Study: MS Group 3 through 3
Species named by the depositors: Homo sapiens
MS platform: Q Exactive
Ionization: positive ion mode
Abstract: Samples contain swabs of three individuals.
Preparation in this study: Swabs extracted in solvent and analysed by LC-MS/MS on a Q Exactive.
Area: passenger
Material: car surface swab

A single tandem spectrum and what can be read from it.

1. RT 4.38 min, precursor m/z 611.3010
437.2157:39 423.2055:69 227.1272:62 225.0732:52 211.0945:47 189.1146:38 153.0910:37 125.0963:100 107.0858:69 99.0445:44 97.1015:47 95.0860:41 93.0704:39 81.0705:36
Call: Tentative composition C29H48NaO12+.
Assigned peaks: 81.0705: C6H9+; 93.0704: C7H9+; 95.0860: C7H11+; 97.1015: C7H13+; 99.0445: C5H7O2+; 107.0858: C8H11+; 153.0910: C9H13O2+; 211.0945: C9H16NaO4+; 225.0732: C9H14NaO5+; 227.1272: C12H19O4+
